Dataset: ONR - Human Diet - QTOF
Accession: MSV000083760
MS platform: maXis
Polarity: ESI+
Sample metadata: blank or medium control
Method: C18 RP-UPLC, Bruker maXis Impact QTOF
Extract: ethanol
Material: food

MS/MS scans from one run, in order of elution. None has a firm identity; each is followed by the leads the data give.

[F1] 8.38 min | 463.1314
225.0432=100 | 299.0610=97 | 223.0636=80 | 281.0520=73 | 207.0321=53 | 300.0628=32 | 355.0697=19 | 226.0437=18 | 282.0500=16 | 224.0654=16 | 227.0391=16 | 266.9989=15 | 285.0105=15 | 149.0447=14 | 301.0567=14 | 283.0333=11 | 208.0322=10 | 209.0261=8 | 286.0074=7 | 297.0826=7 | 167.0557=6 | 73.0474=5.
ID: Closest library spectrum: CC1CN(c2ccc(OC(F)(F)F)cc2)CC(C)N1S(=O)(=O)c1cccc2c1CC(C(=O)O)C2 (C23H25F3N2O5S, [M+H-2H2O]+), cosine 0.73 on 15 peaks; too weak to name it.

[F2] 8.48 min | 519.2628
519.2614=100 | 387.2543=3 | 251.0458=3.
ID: Tentative composition C24H40N4NaO5S+. This ion alone may not settle the call.

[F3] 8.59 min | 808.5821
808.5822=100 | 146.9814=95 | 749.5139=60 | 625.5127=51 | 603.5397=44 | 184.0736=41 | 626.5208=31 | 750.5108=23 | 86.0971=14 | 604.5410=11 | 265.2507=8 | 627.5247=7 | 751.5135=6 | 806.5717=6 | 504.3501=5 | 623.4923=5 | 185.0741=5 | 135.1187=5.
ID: Ion C44H84NNaO8P+, likely [M+Na]+ of C44H84NO8P; structure open. Class: Glycerophospholipids.
Peaks:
  m/z 86.0971 C5H12N+
  m/z 146.9814 C2H5NaO4P+
  m/z 265.2507 C16H34NaO+
  m/z 603.5397 C42H69NO+•
  m/z 808.5822 C44H84NNaO8P+ (precursor)

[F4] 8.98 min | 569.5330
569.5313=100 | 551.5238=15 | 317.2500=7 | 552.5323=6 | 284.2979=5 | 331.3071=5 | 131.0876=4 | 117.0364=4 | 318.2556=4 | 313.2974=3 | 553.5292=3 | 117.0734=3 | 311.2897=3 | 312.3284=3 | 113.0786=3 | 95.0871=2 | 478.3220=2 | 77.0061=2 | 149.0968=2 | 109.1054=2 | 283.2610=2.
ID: Precursor loses H2O to 551.5238. Ranked ion formulas (unconfirmed): C36H73O2S+, score 0.21.

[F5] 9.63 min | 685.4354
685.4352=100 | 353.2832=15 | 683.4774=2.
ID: Likely Tris(2,4-di-tert-butylphenyl)phosphate, CC(C)(C)c1ccc(OP(=O)(Oc2ccc(C(C)(C)C)cc2C(C)(C)C)Oc2ccc(C(C)(C)C)cc2C(C)(C)C)c(C(C)(C)C)c1 (C42H63O4P, [M+Na]+). Class: Organic phosphoric acids and derivatives. This ion alone may not settle the call.

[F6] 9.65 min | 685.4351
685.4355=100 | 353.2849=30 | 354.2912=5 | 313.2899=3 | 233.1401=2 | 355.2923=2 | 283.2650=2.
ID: Likely Tris(2,4-di-tert-butylphenyl)phosphate, CC(C)(C)c1ccc(OP(=O)(Oc2ccc(C(C)(C)C)cc2C(C)(C)C)Oc2ccc(C(C)(C)C)cc2C(C)(C)C)c(C(C)(C)C)c1 (C42H63O4P, [M+Na]+). Class: Organic phosphoric acids and derivatives. This ion alone may not settle the call.
Peaks:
  m/z 313.2899 C23H37+
  m/z 353.2849 C25H37O+
  m/z 685.4355 C42H63NaO4P+ (precursor)

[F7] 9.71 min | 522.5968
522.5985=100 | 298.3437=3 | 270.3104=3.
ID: Tentative composition C36H76N+. This scan alone may not settle the call.

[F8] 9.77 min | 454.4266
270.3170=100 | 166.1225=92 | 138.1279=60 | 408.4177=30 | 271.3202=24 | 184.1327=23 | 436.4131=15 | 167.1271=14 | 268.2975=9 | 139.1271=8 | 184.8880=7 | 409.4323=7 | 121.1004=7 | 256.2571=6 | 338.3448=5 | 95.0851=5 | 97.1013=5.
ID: Unassigned.

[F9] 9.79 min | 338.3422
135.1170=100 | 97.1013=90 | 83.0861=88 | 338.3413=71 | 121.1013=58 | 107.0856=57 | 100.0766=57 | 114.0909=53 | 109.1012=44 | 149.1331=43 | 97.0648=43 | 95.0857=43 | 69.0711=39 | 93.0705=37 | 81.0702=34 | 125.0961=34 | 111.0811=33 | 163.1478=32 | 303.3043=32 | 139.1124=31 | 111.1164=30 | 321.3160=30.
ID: Ion C22H44NO+, likely [M+H]+ of C22H43NO; structure open. Class: Fatty Acyls.
Peaks:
  m/z 81.0702 C6H9+
  m/z 83.0861 C6H11+
  m/z 93.0705 C7H9+
  m/z 95.0857 C7H11+
  m/z 97.0648 C6H9O+
  m/z 97.1013 C7H13+
  m/z 100.0766 C5H10NO+
  m/z 107.0856 C8H11+
  m/z 109.1012 C8H13+
  m/z 111.0811 C7H11O+
  m/z 111.1164 C8H15+
  m/z 114.0909 C6H12NO+
  m/z 121.1013 C9H13+
  m/z 125.0961 C8H13O+
  m/z 135.1170 C10H15+
  m/z 139.1124 C9H15O+ (C13H29N lost)
  m/z 149.1331 C11H17+ (C11H27NO lost)
  m/z 163.1478 C12H19+ (C10H25NO lost)
  m/z 303.3043 C22H39+ (H2O + NH3 lost)
  m/z 321.3160 C22H41O+ (NH3 lost)
  m/z 338.3413 C22H44NO+ (precursor)

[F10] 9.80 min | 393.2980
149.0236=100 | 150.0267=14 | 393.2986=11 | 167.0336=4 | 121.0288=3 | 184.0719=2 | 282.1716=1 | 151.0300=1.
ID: Ion C22H42NaO4+, likely [M+Na]+ of C22H42O4; structure open.

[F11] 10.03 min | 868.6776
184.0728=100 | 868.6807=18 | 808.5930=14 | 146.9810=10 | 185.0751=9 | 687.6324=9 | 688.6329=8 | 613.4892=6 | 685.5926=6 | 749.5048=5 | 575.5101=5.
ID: A weak lead: PC 42:3, C50H94NO8P, [M+H]+.
Peaks:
  m/z 184.0728 C5H15NO4P+
  m/z 868.6807 C50H95NO8P+ (precursor)

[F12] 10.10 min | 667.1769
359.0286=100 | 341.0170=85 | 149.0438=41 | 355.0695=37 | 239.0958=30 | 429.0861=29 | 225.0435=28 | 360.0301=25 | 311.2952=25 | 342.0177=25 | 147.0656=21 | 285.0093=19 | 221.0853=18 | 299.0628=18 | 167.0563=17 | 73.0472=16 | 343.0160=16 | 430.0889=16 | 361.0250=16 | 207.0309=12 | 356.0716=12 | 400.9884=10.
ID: Likely siloxane background ion.

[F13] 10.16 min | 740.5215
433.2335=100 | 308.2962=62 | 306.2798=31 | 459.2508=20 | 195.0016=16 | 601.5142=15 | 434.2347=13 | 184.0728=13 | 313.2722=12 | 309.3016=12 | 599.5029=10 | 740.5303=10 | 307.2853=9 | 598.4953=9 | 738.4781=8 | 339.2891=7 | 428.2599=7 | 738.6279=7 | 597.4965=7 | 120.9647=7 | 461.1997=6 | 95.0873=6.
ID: Tentative composition C39H76NNaO8P+.
Peaks:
  m/z 306.2798 C20H36NO+
  m/z 308.2962 C20H38NO+
  m/z 339.2891 C21H39O3+
  m/z 459.2508 C23H40O7P+
  m/z 599.5029 C37H68NaO4+ (C2H8NO4P lost)

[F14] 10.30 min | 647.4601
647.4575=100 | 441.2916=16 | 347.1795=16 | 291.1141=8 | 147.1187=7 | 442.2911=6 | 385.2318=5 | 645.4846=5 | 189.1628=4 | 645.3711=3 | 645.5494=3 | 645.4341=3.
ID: Tentative composition C42H64O3P+. Class: Benzene and substituted derivatives. This scan alone may not settle the call.
Ranked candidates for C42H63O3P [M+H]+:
  Irgafos 168, CC(C)(C)c1ccc(OP(Oc2ccc(C(C)(C)C)cc2C(C)(C)C)Oc2ccc(C(C)(C)C)cc2C(C)(C)C)c(C(C)(C)C)c1 (0.08)
  tris(4-octylphenyl) phosphite, CCCCCCCCc1ccc(OP(Oc2ccc(CCCCCCCC)cc2)Oc2ccc(CCCCCCCC)cc2)cc1 (0.05)
  CC(C)(C)c1cc(P(c2cc(C(C)(C)C)c(O)c(C(C)(C)C)c2)c2cc(C(C)(C)C)c(O)c(C(C)(C)C)c2)cc(C(C)(C)C)c1O (0.03)
  none of these (0.84)
Peaks:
  m/z 291.1141 C16H20O3P+
  m/z 347.1795 C27H23+
  m/z 647.4575 C42H64O3P+ (precursor)

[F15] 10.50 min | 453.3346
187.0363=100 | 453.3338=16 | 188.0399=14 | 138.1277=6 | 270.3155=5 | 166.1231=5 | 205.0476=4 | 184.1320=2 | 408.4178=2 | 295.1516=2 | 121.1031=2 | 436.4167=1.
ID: Tentative composition C28H46NaO3+. This ion alone may not settle the call.
Peaks:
  m/z 187.0363 C9H8NaO3+
  m/z 453.3338 C28H46NaO3+ (precursor)

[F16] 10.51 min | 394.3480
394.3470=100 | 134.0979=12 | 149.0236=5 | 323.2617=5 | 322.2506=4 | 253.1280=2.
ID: Ion formula C28H44N+; adduct and structure open. This scan alone may not settle the call.

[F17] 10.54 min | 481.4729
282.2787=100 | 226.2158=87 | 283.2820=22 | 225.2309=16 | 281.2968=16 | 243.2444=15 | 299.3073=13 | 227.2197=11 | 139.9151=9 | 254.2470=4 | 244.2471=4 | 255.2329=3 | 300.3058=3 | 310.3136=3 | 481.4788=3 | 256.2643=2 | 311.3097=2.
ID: Ranked ion formulas (unconfirmed): C30H61N2O2+, score 0.48.

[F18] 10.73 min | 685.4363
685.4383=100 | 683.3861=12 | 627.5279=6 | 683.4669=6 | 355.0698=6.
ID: Ion formula C42H63NaO4P+; adduct and structure open. This ion alone may not settle the call.

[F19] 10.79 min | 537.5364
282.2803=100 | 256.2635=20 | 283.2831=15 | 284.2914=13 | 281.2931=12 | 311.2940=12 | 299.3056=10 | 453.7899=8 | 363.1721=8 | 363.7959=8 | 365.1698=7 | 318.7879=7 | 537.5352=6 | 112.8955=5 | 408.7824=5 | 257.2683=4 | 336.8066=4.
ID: Tentatively N-[2-(hexadecanoylamino)ethyl]hexadecanamide, CCCCCCCCCCCCCCCC(=O)NCCNC(=O)CCCCCCCCCCCCCCC or a related isomer (C34H68N2O2, [M+H]+). This scan alone may not settle the call.
Ranked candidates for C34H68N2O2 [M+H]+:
  N-[2-(hexadecanoylamino)ethyl]hexadecanamide, CCCCCCCCCCCCCCCC(=O)NCCNC(=O)CCCCCCCCCCCCCCC (0.61)
  none of these (0.39)
Peaks:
  m/z 256.2635 C16H34NO+
  m/z 282.2803 C18H36NO+
  m/z 299.3056 C18H39N2O+
  m/z 311.2940 C20H39O2+
  m/z 537.5352 C34H69N2O2+ (precursor)

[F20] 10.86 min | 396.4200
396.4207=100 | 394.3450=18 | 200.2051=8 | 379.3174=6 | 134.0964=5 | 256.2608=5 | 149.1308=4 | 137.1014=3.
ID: Tentative composition C26H54NO+. This scan alone may not settle the call.

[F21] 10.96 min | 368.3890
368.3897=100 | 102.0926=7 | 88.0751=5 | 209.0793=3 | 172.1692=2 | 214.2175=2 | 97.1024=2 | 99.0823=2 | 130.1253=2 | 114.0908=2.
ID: Ion formula C24H50NO+; adduct and structure open.

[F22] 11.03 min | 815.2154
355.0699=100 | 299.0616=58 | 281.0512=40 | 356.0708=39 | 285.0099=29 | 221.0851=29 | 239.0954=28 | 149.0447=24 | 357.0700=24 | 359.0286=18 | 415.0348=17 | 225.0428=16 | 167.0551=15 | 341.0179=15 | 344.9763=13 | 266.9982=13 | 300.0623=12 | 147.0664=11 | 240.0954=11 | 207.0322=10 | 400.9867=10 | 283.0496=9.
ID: No annotation.
